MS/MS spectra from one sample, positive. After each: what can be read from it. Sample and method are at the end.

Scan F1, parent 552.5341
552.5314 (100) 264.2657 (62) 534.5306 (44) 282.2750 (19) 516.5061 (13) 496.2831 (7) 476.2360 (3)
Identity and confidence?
Composition C35H70NO3+; not identified further. A better scan would help confirm this. Elutes at 7.8 min.

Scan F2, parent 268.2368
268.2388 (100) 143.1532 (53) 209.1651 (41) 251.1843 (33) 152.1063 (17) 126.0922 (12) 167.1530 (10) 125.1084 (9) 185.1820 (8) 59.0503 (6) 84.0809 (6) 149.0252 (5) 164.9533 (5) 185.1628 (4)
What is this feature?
By mass alone: 167.1530 C10H19N2+, 143.1532 C8H19N2+, 84.0809 C5H10N+. Formula: undetermined. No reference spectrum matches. Elutes at 7.6 min.

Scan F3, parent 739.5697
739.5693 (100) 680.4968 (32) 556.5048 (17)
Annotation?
Likely formula C40H81N2O6P ([M+Na]+, ion C40H81N2NaO6P+). Confidence 0.89. Elutes at 6.1 min.
Peak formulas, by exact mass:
  m/z 680.4968 C37H72NNaO6P+ (loss of C3H9N)
  m/z 739.5693 C40H81N2NaO6P+ precursor

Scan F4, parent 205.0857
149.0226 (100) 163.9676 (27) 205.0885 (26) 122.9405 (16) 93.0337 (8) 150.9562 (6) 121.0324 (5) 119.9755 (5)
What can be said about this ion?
Likely Monobutyl phthalate, CCCCOC(=O)c1ccccc1C(=O)O or a close isomer (C12H14O4, [M+H-H2O]+). Confidence 0.81. Elutes at 7.8 min.
Chance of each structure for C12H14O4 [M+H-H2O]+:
  Monobutyl phthalate, CCCCOC(=O)c1ccccc1C(=O)O: 0.38
  other: 0.62
Peak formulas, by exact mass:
  m/z 93.0337 C6H5O+
  m/z 149.0226 C8H5O3+ (loss of C4H8)

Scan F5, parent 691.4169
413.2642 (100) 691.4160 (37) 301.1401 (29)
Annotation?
Tentative composition C40H60NaO8+. Confidence 0.88. Elutes at 6.7 min.
Peak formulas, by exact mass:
  m/z 301.1401 C16H22NaO4+
  m/z 413.2642 C24H38NaO4+
  m/z 691.4160 C40H60NaO8+ precursor

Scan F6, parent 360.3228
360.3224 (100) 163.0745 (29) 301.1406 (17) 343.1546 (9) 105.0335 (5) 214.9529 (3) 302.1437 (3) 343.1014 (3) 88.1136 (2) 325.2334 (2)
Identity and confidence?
Composition C22H43NNaO+; not identified further. This ion alone may not settle the call. Elutes at 4.1 min.

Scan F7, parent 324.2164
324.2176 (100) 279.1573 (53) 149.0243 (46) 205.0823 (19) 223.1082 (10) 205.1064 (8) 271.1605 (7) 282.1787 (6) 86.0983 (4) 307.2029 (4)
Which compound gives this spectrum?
Tentative composition C18H30NO4+. The call may need more than this one scan. Elutes at 7.8 min.

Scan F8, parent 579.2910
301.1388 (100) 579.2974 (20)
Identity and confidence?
Tentative composition C32H44NaO8+. A better scan would help confirm this. Confidence 0.75. Elutes at 6.8 min.
Peak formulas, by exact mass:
  m/z 301.1388 C16H22NaO4+
  m/z 579.2974 C32H44NaO8+ precursor

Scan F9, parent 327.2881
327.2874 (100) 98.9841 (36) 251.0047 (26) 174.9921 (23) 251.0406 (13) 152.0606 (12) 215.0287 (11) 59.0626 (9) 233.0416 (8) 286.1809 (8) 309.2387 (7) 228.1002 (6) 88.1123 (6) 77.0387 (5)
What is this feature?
By mass alone: 88.1123 C5H14N+, 77.0387 C6H5+. Formula: undetermined. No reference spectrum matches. Elutes at 6.5 min.

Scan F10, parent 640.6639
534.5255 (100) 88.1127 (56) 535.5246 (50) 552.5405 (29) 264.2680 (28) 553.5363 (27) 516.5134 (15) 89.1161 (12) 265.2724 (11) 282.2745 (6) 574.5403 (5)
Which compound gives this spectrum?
Likely inorganic or metal-containing ion. Confidence 0.80. Elutes at 7.2 min.

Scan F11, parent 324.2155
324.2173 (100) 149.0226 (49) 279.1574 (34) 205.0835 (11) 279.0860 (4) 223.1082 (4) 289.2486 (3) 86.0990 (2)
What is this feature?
Mass differences fit C2H7N to 279.1574. Candidate ion formulas, none certain: C18H30NO4+, score 0.36. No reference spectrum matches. Elutes at 6.4 min.

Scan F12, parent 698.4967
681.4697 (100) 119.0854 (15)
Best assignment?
Tentative composition C42H68NO7+. Confidence 0.58. Elutes at 6.1 min.
Chance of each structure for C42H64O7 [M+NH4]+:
  CCCCCCCCCCCCCCCCCC(=O)OCC(O)C1OC(c2ccc(C)c(C)c2)OC2COC(c3ccc(C)c(C)c3)OC21: 0.14
  other: 0.86
Peak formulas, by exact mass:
  m/z 119.0854 C9H11+
  m/z 681.4697 C42H65O7+ (loss of NH3)

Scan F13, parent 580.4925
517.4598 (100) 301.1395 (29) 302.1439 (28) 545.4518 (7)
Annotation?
Tentative composition C33H67NNaO5+. This ion alone may not settle the call. Confidence 0.83. Elutes at 7.4 min.
Peak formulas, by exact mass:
  m/z 517.4598 C32H62NaO3+ (loss of CH5NO2)

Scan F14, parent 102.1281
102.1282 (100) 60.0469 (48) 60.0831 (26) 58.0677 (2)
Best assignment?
Tentative composition C6H16N+. Elutes at 7.9 min.

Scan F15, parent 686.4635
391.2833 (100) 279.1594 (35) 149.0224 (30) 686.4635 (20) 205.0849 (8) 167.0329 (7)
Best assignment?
Tentative composition C40H64NO8+. This ion alone may not settle the call. Confidence 0.70. Elutes at 5.0 min.
Peak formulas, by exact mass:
  m/z 149.0224 C8H5O3+
  m/z 167.0329 C8H7O4+
  m/z 205.0849 C12H13O3+
  m/z 279.1594 C16H23O4+
  m/z 391.2833 C24H39O4+
  m/z 686.4635 C40H64NO8+ precursor

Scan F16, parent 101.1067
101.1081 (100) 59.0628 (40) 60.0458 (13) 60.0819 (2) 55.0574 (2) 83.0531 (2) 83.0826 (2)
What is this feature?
Likely formula C5H12N2 ([M+H]+, ion C5H13N2+). Elutes at 6.9 min.

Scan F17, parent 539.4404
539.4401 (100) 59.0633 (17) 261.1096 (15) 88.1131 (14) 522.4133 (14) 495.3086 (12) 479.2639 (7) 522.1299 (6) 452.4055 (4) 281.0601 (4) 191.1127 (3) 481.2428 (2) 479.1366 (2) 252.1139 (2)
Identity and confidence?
Tentative composition C31H59N2O5+. This ion alone may not settle the call. Elutes at 5.5 min.

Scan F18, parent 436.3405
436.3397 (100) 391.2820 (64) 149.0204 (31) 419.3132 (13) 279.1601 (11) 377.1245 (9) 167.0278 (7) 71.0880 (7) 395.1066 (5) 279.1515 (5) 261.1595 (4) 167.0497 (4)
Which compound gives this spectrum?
Likely formula C26H42O4 ([M+NH4]+, ion C26H46NO4+). Class: Benzene and substituted derivatives. A better scan would help confirm this. Confidence 0.85. Elutes at 6.4 min.
Peak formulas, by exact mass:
  m/z 167.0497 C12H7O+
  m/z 279.1601 C16H23O4+
  m/z 391.2820 C24H39O4+ (loss of C2H7N)
  m/z 419.3132 C26H43O4+ (loss of NH3)
  m/z 436.3397 C26H46NO4+ precursor

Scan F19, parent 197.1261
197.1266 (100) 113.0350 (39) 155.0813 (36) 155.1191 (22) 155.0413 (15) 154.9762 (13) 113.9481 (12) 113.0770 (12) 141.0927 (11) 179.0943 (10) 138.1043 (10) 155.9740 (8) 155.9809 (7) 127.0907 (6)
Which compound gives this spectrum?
Formula: undetermined. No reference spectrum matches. Elutes at 6.9 min.

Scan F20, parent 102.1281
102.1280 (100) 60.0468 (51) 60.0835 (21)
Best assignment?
Tentative composition C6H16N+. Elutes at 6.7 min.

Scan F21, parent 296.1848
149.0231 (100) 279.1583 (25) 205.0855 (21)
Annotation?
Likely Dibutyl phthalate, CCCCOC(=O)c1ccccc1C(=O)OCCCC or a close isomer (C16H22O4, [M+NH4]+). Confidence 0.90. Elutes at 7.0 min.
Chance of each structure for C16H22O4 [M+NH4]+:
  Dibutyl phthalate, CCCCOC(=O)c1ccccc1C(=O)OCCCC: 0.45
  Diisobutyl phthalate, CC(C)COC(=O)c1ccccc1C(=O)OCC(C)C: 0.03
  other: 0.52
Peak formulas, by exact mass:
  m/z 149.0231 C8H5O3+
  m/z 279.1583 C16H23O4+ (loss of NH3)

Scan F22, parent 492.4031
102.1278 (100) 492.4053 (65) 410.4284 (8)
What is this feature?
Tentative composition C30H54NO4+. A better scan would help confirm this. Confidence 0.71. Elutes at 7.9 min.
Peak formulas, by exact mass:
  m/z 102.1278 C6H16N+
  m/z 492.4053 C30H54NO4+ precursor

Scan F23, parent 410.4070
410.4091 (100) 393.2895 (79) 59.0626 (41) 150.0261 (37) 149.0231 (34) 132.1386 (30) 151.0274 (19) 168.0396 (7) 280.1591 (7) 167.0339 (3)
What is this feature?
By mass alone: 168.0396 C6H6N3O3+, 132.1386 C7H18NO+. Formula: undetermined. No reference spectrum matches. Elutes at 5.2 min.

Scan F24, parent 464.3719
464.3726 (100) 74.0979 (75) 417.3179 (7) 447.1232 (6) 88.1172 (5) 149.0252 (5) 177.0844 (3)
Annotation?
Tentative composition C28H50NO4+. A better scan would help confirm this. Elutes at 6.7 min.

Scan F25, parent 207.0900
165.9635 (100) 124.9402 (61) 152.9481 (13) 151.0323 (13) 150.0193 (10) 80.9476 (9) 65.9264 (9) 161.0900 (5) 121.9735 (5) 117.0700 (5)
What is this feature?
Likely inorganic or metal-containing ion. Confidence 0.80. Elutes at 6.8 min.

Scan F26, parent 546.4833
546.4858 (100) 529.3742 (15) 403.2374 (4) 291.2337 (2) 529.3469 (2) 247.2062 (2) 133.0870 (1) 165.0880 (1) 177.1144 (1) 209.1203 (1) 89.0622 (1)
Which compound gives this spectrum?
Tentative composition C33H65NNaO3+. This ion alone may not settle the call. Elutes at 6.6 min.

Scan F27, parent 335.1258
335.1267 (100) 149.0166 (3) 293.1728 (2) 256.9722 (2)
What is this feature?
Tentative composition C19H20NaO4+. This ion alone may not settle the call. Elutes at 7.0 min.

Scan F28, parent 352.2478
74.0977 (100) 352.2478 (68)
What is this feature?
Tentative composition C20H34NO4+. The call may need more than this one scan. Elutes at 7.0 min.

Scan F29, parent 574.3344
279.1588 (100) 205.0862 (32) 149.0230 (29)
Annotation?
[2M+NH4]+ of C16H22O4; a weak lead is Dibutyl phthalate, CCCCOC(=O)c1ccccc1C(=O)OCCCC or something close to it. This ion alone may not settle the call. Confidence 0.67. Elutes at 7.0 min.
Peak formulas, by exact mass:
  m/z 149.0230 C8H5O3+
  m/z 205.0862 C12H13O3+
  m/z 279.1588 C16H23O4+

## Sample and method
This injection: run type: standard; method: positive mode QTOF lipidomics; material: lipid standard mixture
Dataset: Metabolomics Workbench ST000678 - GNPS - Functional genomics study on Non Alcoholic fatty liver disease (NAFLD)
